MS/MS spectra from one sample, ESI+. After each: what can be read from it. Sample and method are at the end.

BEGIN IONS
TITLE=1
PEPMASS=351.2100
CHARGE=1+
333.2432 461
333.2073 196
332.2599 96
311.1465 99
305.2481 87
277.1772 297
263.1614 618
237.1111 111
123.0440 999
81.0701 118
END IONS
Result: By mass alone: 123.0440 C7H7O2+, 81.0701 C6H9+. RT = 5.4 min

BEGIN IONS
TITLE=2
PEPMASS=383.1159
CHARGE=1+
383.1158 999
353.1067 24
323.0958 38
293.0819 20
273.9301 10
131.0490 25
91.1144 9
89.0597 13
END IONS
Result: Ranked ion formulas (unconfirmed): C18H23O7S+ (score 0.76, explains 80%). If right, neutral C18H22O7S, [M+H]+. If C18H23O7S+: assigned ions: 353.1067 C17H21O6S+, 323.0958 C16H19O5S+, 293.0819 C18H13O4+, 131.0490 C9H7O+, 89.0597 C4H9O2+. Precursor loses CH2O to 353.1067, C2H4O2 to 323.0958. RT = 3.1 min

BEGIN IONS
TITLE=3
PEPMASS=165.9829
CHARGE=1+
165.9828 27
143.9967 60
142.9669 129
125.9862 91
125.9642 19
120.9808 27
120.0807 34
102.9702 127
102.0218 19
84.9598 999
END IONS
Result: Reads as inorganic or metal-containing ion. RT = 2.4 min

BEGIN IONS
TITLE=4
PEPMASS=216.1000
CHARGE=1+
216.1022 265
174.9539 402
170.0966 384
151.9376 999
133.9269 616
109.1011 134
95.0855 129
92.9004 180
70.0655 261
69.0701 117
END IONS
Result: By mass alone: 109.1011 C8H13+, 95.0855 C7H11+, 70.0655 C4H8N+, 69.0701 C5H9+. RT = 4.8 min

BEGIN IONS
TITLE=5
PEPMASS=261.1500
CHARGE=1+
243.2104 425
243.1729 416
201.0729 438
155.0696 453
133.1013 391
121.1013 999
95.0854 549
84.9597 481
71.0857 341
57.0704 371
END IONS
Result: By mass alone: 133.1013 C10H13+, 121.1013 C9H13+, 95.0854 C7H11+, 71.0857 C5H11+, 57.0704 C4H9+. RT = 5.3 min

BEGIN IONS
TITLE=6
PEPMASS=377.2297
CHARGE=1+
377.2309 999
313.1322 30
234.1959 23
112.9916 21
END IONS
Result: Best ion formula, uncertain: C20H34NaO5+. RT = 5.1 min

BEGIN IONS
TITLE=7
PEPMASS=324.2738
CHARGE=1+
307.2481 276 C16H35O5+ (loss of NH3)
260.2374 124
195.1225 221 C8H19O5+
194.1901 116 C13H24N+
133.0860 336 C6H13O3+
89.0598 999 C4H9O2+
84.0808 143
71.0858 467 C5H11+
69.0703 96 C5H9+
57.0704 321 C4H9+
END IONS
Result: [M+NH4]+ of C16H34O5; best candidate, uncertain: CCCCCCCCOCCOCCOCCOCCO. Class: Organooxygen compounds. RT = 5.5 min.
Candidates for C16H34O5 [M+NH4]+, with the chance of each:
0.62 CCCCCCCCOCCOCCOCCOCCO
0.38 something else

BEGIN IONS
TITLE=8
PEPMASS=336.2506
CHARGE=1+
336.2518 999 C18H35NNaO3+ precursor
318.2077 10
313.1335 8
303.2512 28
295.1141 10
208.1320 9
194.1152 58 C9H17NNaO2+
180.0994 50 C8H15NNaO2+
137.0577 7 C6H10NaO2+
84.9598 24
END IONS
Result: Best ion formula, uncertain: C18H35NNaO3+. RT = 5.5 min

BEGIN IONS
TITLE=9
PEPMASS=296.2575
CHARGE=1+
250.9383 496
232.9280 999
121.1012 487 C9H13+
109.1010 468 C8H13+
95.0856 809 C7H11+
83.0858 427 C6H11+
81.0701 849 C6H9+
69.0702 501 C5H9+
67.0546 511 C5H7+
57.0705 501 C4H9+
END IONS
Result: C18H34NO2+; most likely C18H30O2 as [M+NH4]+. No structure assigned. A better scan would help confirm this. RT = 5.3 min

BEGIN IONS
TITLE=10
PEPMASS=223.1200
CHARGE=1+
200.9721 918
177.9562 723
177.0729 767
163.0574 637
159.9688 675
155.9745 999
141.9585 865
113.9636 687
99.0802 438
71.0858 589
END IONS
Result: By mass alone: 99.0802 C6H11O+, 71.0858 C5H11+. RT = 4.5 min

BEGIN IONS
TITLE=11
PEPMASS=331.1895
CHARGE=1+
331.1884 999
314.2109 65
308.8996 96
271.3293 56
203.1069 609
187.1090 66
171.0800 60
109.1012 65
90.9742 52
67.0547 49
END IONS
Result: Ranked ion formulas (unconfirmed): C20H27O4+ (score 0.59, explains 41%). If right, neutral C20H26O4, [M+H]+. If C20H27O4+: fragments: 203.1069 C13H15O2+, 171.0800 C12H11O+, 109.1012 C8H13+, 67.0547 C5H7+. RT = 4.6 min

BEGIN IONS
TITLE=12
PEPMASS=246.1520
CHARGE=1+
246.1523 900 C12H24NO2S+ precursor
229.1254 999 C12H21O2S+ (loss of NH3)
227.2189 364
201.0067 425
200.1465 398 C11H22NS+ (loss of CH2O2)
142.1591 955 C9H20N+
87.0264 457 C4H7S+
81.0700 529 C6H9+
69.0703 415 C5H9+
67.0546 331 C5H7+
END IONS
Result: [M+H]+ of C12H23NO2S; best candidate, uncertain: 2-octyl-1,3-thiazolidine-4-carboxylic acid, CCCCCCCCC1NC(C(=O)O)CS1. Class: Carboxylic acids and derivatives. RT = 4.4 min.
Candidates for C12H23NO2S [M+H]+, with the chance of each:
0.68 2-octyl-1,3-thiazolidine-4-carboxylic acid, CCCCCCCCC1NC(C(=O)O)CS1
0.32 something else

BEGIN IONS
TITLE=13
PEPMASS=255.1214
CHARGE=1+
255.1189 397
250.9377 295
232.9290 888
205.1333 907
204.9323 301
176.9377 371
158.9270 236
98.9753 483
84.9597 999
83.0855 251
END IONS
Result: By mass alone: 83.0855 C6H11+. RT = 2.4 min

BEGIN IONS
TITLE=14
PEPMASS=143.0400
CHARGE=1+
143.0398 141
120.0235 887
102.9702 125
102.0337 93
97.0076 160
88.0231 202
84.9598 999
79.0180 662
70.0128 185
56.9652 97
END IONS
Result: Not annotated. RT = 2.1 min

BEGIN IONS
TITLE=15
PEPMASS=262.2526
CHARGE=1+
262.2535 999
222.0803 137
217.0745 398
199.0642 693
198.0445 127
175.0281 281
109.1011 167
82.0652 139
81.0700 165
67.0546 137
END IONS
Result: Composition C18H32N+; not identified further. Another ion of the same compound would help confirm this. Some main peaks are unassigned, so the spectrum may be mixed. RT = 5.3 min

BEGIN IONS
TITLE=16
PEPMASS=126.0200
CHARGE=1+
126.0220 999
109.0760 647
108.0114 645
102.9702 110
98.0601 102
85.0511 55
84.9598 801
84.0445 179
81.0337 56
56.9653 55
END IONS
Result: C2H8NO3S+; most likely C2H7NO3S as [M+H]+. No structure assigned. RT = 0.3 min

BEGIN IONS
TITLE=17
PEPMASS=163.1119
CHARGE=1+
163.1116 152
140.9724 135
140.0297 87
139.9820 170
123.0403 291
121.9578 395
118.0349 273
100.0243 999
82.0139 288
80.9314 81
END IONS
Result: Composition C11H15O+; not identified further. Possibly formed in the source. Some main peaks are unassigned, so the spectrum may be mixed. RT = 5.2 min

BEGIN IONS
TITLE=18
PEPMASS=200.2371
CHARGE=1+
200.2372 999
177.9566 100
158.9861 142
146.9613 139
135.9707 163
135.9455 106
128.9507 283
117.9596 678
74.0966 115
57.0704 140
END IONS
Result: Best ion formula, uncertain: C13H30N+. Some main peaks are unassigned, so the spectrum may be mixed. RT = 5.3 min

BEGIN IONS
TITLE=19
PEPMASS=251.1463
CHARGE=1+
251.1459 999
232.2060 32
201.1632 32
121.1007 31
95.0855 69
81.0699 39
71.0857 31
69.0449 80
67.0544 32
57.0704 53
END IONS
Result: By mass alone: 121.1007 C9H13+, 95.0855 C7H11+, 81.0699 C6H9+, 71.0857 C5H11+, 69.0449 C3H5N2+, 67.0544 C5H7+, 57.0704 C4H9+. RT = 4.8 min

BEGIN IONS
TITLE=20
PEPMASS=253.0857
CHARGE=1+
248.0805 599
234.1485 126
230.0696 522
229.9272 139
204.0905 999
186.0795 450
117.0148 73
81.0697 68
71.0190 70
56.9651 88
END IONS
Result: Probably not a sample metabolite as such: calcium adduct ion, CaC10H17N2O3+. RT = 2.6 min

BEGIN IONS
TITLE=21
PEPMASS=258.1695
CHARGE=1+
258.1699 999 C13H24NO4+ precursor
196.1690 52 C12H22NO+ (loss of CH2O3)
140.0682 68
130.0861 272 C6H12NO2+
123.1169 257 C9H15+
104.1070 495 C5H14NO+
84.0809 256 C5H10N+
81.0698 68 C6H9+
70.0654 148 C4H8N+
58.0655 786 C3H8N+
END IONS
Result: C13H24NO4+; most likely C13H23NO4 as [M+H]+. No structure assigned. RT = 0.8 min.
Candidates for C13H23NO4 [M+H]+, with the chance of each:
0.45 4-oxo-4-(2,2,6,6-tetramethylpiperidin-4-yl)oxybutanoic acid, CC1(C)CC(OC(=O)CCC(=O)O)CC(C)(C)N1
0.16 COC(=O)CC(=O)OC1CC(C)(C)NC(C)(C)C1
0.39 something else

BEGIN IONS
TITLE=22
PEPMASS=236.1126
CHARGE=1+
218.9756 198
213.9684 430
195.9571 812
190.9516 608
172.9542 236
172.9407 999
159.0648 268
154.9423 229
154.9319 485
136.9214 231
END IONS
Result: Reads as inorganic or metal-containing ion. RT = 0.7 min

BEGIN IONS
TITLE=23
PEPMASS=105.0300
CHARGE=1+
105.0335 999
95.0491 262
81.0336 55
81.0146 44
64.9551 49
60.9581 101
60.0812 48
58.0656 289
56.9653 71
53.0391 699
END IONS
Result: By mass alone: 81.0336 C5H5O+, 53.0391 C4H5+. RT = 1.5 min

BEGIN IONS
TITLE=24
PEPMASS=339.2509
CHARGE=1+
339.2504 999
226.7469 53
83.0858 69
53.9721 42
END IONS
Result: Best ion formula, uncertain: C18H36NaO4+. Another ion of the same compound would help confirm this. RT = 5.0 min

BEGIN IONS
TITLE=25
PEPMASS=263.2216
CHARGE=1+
203.0888 41
189.0730 42
151.0965 184 C6H15O4+ from *OCCOCCOCCO
133.0859 161
130.0863 40
107.0702 43 C4H11O3+ from *OCCOCCO
89.0598 999
71.0858 534 C5H11+ from *CCCCC
69.0702 49 C5H9+
57.0704 375 C4H9+ from *CCCC
END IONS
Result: Likely 2-[2-(2-octoxyethoxy)ethoxy]ethanol, CCCCCCCCOCCOCCOCCO (C14H30O4, [M+H]+). RT = 5.4 min.
Candidates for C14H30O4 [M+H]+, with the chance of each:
0.70 2-[2-(2-octoxyethoxy)ethoxy]ethanol, CCCCCCCCOCCOCCOCCO
0.04 2-[2-[2-(2-ethylhexoxy)ethoxy]ethoxy]ethanol, CCCCC(CC)COCCOCCOCCO
0.26 something else

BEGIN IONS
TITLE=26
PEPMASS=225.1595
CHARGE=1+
225.1598 999 C12H21N2O2+ precursor
201.9729 74
180.1381 574 C11H18NO+ (loss of CH3NO)
162.1279 173 C11H16N+ (loss of CH5NO2)
130.0860 124 C6H12NO2+ (loss of C6H9N)
123.1166 42 C9H15+
109.1011 193 C8H13+
96.0807 426 C6H10N+
84.0809 502 C5H10N+
76.0395 75 C2H6NO2+
END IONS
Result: Best ion formula, uncertain: C12H21N2O2+. RT = 2.5 min

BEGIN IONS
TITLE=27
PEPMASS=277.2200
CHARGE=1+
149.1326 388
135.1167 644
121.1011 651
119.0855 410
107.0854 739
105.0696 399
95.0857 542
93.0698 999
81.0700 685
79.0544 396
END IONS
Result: Ranked ion formulas (unconfirmed): C15H33O2S+ (score 0.09, explains 85%). RT = 4.5 min

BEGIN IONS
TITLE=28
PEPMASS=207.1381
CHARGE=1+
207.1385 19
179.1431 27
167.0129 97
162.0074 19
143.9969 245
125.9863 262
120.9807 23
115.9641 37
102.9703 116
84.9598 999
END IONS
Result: Composition C13H19O2+; not identified further. Another ion of the same compound would help confirm this. Some main peaks are unassigned, so the spectrum may be mixed. RT = 4.8 min

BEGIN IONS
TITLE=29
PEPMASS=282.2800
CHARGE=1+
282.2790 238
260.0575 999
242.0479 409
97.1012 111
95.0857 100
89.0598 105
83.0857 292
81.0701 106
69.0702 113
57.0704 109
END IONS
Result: By mass alone: 97.1012 C7H13+, 95.0857 C7H11+, 83.0857 C6H11+, 81.0701 C6H9+, 69.0702 C5H9+, 57.0704 C4H9+. RT = 2.5 min

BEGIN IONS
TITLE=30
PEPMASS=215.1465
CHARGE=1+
215.1461 999 C12H23OS+ precursor
174.9535 125
151.9374 290
133.9266 215
133.1012 190 C10H13+ (loss of C2H10OS)
109.1011 223 C8H13+
95.0851 121 C7H11+
83.0858 96 C6H11+
81.0699 81 C6H9+
77.0058 89 C2H5OS+
END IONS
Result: C12H23OS+; most likely C12H22OS as [M+H]+. No structure assigned. A better scan would help confirm this. RT = 4.5 min

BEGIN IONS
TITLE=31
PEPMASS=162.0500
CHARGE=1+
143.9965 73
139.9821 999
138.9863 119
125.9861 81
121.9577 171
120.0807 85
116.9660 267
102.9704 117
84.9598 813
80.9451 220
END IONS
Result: Not annotated. RT = 2.7 min

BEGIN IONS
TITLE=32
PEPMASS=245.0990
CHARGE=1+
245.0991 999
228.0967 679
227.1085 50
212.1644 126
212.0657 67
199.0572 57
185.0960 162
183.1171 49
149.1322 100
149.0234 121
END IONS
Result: Ranked ion formulas (unconfirmed): C15H17OS+ (score 0.86, explains 75%). If C15H17OS+: assigned ions: 199.0572 C13H11S+, 185.0960 C13H13O+, 183.1171 C14H15+. RT = 4.7 min

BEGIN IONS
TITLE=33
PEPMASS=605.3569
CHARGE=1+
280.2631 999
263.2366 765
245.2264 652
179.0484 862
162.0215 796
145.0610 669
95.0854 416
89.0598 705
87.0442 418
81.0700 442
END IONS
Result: By mass alone: 145.0610 C5H9N2O3+, 95.0854 C7H11+, 89.0598 C4H9O2+, 87.0442 C4H7O2+, 81.0700 C6H9+. RT = 4.5 min

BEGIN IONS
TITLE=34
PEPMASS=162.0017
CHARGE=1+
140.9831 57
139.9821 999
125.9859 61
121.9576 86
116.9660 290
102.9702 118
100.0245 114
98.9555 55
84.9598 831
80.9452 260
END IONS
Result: Reads as inorganic or metal-containing ion. RT = 1.2 min

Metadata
Species: Mus musculus
Acquired on: Q Exactive
Material: serum
Strain: C57BL/6N
Health: healthy
Extract: methanol-water (4:1)
Method: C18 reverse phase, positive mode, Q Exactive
Treatment: control (no sleep deprivation)
Title: ONR Primary - plasma
